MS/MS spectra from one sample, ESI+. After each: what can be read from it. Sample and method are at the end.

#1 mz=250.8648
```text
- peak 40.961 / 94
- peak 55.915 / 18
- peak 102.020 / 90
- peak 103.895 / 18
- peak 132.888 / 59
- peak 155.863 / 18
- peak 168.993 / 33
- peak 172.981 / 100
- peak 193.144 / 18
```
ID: Reads as inorganic or metal-containing ion. Estimated probability 0.65. It comes off at 1.0 min. Energy setting: 20.

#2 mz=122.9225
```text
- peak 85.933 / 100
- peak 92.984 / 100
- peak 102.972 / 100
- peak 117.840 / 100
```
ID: Reads as inorganic or metal-containing ion. Estimated probability 0.65. It comes off at 0.8 min. Energy setting: 20.

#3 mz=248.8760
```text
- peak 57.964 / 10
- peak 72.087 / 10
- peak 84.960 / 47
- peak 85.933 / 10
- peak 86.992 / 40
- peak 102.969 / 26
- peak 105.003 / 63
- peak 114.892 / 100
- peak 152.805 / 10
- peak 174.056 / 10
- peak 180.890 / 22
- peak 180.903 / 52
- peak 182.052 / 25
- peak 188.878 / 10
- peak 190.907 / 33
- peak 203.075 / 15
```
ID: Reads as inorganic or metal-containing ion. Estimated probability 0.65. It comes off at 0.9 min. Energy setting: 20.

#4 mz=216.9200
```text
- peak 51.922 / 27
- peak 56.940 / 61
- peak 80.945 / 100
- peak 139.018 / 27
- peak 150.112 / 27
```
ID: Reads as inorganic or metal-containing ion. Estimated probability 0.65. It comes off at 0.9 min. Energy setting: 20.

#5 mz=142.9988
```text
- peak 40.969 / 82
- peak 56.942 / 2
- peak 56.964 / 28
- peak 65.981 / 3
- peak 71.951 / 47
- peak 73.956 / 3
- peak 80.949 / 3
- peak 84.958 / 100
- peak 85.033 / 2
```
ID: Reads as inorganic or metal-containing ion. Estimated probability 0.80. It comes off at 0.8 min. Energy setting: 20.

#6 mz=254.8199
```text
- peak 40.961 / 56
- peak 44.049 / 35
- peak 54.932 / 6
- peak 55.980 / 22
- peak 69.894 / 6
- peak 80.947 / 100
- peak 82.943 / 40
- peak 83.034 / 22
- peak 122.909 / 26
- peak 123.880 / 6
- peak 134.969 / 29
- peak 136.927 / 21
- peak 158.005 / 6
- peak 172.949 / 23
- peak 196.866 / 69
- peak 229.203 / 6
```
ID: Reads as inorganic or metal-containing ion. Estimated probability 0.65. It comes off at 1.0 min. Energy setting: 20.

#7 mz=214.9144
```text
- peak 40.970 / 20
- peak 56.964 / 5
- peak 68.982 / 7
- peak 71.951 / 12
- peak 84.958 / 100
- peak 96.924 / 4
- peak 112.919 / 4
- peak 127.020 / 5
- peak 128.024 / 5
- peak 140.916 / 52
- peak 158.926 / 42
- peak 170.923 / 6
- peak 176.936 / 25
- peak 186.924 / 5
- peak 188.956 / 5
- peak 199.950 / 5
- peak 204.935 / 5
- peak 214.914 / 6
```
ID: Reads as inorganic or metal-containing ion. Estimated probability 0.80. It comes off at 0.8 min. Energy setting: 20.

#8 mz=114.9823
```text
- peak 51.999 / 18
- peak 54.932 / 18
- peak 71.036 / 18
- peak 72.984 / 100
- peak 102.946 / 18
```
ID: Reads as inorganic or metal-containing ion. Estimated probability 0.65. It comes off at 0.5 min. Energy setting: 20.

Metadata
Organism or sample type: Homo sapiens
Instrument: Bruker TIMS tof MS
Sample: material: urine; extract: untreated raw urine; sample source: Urine; chromatography: Reversed phase; Bruker Intensity Solo 1.8 C18-2 (2.1 × 100 mm 1.8 μm 90 Å); factor: Metabolite peak Area
Title: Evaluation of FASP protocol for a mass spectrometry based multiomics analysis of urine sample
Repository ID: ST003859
